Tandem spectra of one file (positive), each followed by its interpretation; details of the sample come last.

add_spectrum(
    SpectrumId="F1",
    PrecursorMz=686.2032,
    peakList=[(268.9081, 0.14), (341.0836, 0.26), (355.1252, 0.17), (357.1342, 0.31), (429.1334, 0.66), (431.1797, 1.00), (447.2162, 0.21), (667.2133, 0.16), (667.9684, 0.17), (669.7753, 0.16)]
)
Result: Reads as siloxane background ion. This scan alone may not settle the call. Eluted at 133 s.

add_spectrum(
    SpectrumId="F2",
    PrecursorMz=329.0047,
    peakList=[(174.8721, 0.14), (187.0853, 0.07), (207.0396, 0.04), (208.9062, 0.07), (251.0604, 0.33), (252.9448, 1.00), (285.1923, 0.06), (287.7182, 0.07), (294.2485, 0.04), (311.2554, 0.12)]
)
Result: Reads as inorganic or metal-containing ion. This scan alone may not settle the call. Eluted at 157 s.

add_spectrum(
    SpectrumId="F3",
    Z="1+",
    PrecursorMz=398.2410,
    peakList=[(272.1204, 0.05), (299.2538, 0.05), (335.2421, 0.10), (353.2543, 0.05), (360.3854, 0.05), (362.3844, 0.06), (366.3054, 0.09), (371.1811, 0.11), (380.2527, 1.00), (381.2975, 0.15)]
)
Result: Tentative composition C21H33N3NaO3+. Another ion of the same compound would help confirm this. Eluted at 424 s.

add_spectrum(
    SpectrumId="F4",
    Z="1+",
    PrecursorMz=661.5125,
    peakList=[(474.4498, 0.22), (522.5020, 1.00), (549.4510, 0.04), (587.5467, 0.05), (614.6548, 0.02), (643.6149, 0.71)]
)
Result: Reads as inorganic or metal-containing ion. Eluted at 674 s.

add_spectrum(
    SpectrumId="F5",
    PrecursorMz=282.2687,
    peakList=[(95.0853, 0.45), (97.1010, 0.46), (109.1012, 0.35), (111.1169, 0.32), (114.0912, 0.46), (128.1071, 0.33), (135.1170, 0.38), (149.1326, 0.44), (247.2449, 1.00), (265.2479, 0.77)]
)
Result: Not annotated. Eluted at 782 s.

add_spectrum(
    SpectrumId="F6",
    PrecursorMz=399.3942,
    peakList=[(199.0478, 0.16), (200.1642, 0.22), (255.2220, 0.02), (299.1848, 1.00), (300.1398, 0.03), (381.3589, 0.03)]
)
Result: Tentative composition C24H51N2O2+. Another ion of the same compound would help confirm this. Much of the strong signal is not assigned to this ion. Eluted at 788 s.

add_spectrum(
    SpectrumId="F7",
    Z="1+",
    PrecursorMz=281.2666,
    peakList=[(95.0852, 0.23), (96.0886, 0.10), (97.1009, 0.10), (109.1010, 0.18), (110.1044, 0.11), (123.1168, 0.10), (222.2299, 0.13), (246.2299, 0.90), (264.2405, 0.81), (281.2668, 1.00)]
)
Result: The ion is C18H34NO+. What was isolated is the M+1 isotope of that ion. Eluted at 859 s.

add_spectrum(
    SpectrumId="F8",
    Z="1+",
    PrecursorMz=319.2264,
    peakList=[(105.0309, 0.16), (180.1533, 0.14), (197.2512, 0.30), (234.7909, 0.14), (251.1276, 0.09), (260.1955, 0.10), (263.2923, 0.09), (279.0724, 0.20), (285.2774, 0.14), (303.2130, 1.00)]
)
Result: Tentative composition C20H31O3+. Much of the strong signal is not assigned to this ion. Eluted at 1062 s.

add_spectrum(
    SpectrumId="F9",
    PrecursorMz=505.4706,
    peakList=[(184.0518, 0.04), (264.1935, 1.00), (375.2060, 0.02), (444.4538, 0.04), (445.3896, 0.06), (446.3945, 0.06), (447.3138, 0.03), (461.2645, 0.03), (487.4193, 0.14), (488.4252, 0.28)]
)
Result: Tentative composition C30H62N2NaO2+. Another ion of the same compound would help confirm this. Eluted at 1215 s.
Assigned peaks: 444.4538 C29H59NNa+ loss of CH3NO2; 264.1935 C14H27NNaO2+

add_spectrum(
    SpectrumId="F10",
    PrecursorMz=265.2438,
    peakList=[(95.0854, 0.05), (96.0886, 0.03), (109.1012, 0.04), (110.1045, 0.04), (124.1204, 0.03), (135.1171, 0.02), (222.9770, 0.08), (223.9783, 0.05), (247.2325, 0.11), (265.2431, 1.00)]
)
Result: Mass differences fit H2O to 247.2325. Eluted at 1347 s.

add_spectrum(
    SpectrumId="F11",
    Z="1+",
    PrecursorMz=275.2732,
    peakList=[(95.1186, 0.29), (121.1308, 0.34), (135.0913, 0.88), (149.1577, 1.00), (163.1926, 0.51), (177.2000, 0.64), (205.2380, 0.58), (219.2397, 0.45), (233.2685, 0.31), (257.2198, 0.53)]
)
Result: The ion is C20H35+. This scan alone may not settle the call. Much of the strong signal is not assigned to this ion. Eluted at 1897 s.

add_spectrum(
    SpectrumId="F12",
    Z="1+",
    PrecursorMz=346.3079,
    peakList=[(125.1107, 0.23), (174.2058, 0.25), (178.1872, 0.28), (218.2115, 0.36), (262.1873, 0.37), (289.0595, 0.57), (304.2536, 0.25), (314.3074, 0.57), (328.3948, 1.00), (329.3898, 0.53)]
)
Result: The ion is C21H41NNaO+. Another ion of the same compound would help confirm this. Much of the strong signal is not assigned to this ion. Eluted at 2017 s.

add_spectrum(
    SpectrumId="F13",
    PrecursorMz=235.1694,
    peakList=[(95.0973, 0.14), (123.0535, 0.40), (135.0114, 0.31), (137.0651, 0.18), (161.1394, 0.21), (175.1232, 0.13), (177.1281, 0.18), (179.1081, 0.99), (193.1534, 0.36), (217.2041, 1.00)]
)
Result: Mass differences fit C4H8 to 179.1081. Eluted at 2076 s.

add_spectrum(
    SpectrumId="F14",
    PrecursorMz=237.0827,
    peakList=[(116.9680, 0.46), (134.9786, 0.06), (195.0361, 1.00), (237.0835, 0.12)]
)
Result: Reads as calcium adduct ion (CaC8H21O3S+). Eluted at 2106 s.

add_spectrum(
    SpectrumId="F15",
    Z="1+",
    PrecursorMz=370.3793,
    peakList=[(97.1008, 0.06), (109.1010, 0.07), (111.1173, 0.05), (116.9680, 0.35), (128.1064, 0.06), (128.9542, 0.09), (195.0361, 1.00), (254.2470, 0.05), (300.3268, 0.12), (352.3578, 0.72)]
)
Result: By mass alone: 109.1010 C8H13+, 97.1008 C7H13+. Eluted at 2329 s.

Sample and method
Sample origin: Homo sapiens
Instrument: LTQ Orbitrap Velos
Sample: material: Calu-3 2B4 cells; time: 12 hours; method: lipidomics, positive mode; treatment: icMERS-CoV infection
Dataset: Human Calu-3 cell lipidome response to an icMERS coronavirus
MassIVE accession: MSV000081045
